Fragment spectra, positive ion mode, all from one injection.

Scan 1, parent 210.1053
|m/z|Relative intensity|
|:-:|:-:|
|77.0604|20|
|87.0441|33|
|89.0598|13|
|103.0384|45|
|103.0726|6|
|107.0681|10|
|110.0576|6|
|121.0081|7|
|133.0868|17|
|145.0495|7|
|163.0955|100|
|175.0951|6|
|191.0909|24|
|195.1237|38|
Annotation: Not annotated. RT 0.9 min.

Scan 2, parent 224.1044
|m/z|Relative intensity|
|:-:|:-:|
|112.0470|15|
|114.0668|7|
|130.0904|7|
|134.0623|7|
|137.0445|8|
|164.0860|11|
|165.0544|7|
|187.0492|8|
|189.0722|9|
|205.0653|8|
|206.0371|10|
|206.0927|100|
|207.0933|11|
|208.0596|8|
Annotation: Unknown. RT 0.6 min.

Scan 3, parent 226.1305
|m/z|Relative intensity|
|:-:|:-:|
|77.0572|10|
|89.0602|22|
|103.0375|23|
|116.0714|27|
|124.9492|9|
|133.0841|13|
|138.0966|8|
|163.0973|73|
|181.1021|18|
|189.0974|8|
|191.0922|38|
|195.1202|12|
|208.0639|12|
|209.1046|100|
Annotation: Mass differences fit NH3 to 209.1046. Fragments with one fitting formula: 89.0602 C4H9O2+. Often a marker: 89.0602 (polyethylene glycol unit); isomers are possible. RT 0.9 min.

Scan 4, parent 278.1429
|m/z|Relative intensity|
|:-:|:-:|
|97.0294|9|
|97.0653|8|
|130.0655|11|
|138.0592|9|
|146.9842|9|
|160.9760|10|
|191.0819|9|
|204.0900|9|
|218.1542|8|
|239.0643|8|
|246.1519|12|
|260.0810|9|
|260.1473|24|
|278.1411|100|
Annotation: Fragments with one fitting formula: 130.0655 C9H8N+, 97.0653 C6H9O+. Often a marker: 130.0655 (indole methylene); isomers are possible. RT 0.7 min.

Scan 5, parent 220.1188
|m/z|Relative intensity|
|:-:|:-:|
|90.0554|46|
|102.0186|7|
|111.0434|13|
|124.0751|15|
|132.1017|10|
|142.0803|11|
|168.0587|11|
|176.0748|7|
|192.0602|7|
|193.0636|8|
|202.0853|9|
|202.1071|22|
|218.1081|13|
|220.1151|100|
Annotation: Fragments with one fitting formula: 102.0186 C3H4NO3+, 90.0554 C3H8NO2+. RT 0.9 min.

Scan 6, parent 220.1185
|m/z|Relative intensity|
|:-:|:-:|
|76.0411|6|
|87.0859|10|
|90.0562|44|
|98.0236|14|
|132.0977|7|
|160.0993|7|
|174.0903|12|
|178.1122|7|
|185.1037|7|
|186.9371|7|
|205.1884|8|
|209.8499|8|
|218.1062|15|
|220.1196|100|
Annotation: Ion formula C9H18NO5+; adduct and structure open. RT 0.9 min.

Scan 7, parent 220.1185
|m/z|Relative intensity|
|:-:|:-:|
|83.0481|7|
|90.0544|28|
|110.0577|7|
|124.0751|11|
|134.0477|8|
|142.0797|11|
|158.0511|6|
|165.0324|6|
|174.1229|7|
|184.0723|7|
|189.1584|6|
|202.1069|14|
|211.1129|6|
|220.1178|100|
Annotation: Tentatively pantothenic acid, CC(C)(CO)C(O)C(=O)NCCC(=O)O (C9H17NO5, [M+H]+). RT 0.9 min.

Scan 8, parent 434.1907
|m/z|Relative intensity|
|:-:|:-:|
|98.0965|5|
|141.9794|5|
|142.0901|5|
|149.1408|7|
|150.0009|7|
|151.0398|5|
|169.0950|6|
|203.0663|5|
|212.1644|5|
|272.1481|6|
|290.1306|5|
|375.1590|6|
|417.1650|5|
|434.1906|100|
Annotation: Ion formula probably C25H28N3O2S+. A better scan would help confirm this. RT 0.6 min.

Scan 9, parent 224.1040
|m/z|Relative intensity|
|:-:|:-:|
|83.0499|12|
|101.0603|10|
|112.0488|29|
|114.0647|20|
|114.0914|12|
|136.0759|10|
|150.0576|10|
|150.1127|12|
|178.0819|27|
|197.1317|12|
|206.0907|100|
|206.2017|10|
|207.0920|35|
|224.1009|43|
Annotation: Ion formula C10H14N3O3+; adduct and structure open. A better scan would help confirm this. RT 0.6 min.

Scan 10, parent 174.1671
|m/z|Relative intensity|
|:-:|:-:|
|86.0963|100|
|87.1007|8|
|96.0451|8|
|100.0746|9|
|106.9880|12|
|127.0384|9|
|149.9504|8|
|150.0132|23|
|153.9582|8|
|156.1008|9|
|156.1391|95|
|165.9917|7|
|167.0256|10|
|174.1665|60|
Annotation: Unknown. RT 0.8 min.

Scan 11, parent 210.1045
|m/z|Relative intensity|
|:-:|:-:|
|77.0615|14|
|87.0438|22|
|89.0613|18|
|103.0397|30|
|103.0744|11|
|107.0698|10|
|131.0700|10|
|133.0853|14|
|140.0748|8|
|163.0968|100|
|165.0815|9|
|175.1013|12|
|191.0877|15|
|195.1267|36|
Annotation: Unassigned. RT 0.9 min.

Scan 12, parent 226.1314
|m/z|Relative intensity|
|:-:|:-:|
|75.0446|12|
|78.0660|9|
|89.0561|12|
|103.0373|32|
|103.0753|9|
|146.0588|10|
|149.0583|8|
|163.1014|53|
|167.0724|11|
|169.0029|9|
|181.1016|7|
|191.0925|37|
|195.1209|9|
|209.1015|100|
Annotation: Fragments with one fitting formula: 103.0753 C5H11O2+, 75.0446 C3H7O2+. RT 1.0 min.

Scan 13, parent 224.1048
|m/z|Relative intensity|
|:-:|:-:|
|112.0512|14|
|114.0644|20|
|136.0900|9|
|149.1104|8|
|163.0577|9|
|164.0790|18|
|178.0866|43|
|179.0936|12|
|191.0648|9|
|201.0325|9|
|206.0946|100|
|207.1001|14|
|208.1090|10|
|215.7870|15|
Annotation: Mass differences fit H2O to 206.0946. RT 0.6 min.

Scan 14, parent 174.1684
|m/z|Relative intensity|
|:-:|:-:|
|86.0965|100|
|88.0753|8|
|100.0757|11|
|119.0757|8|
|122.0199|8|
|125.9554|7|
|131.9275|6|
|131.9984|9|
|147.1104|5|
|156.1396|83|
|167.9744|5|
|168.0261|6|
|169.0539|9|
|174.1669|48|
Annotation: Unassigned. RT 0.7 min.

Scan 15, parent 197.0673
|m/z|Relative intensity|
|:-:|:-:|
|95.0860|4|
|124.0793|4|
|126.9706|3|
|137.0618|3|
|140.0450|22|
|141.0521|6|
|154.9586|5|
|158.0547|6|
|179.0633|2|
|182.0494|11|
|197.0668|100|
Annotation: Tentatively 1,7-dimethyluric acid, Cn1c(=O)[nH]c2[nH]c(=O)n(C)c2c1=O (C7H8N4O3, [M+H]+). RT 1.3 min.

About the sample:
Species: Homo sapiens
MS platform: maXis
Preparation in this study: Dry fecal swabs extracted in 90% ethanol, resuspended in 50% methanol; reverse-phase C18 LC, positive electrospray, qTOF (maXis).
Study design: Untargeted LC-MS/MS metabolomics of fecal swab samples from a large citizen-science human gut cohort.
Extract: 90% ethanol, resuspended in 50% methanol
Material: feces
Dataset: AmericanGut3K dataset
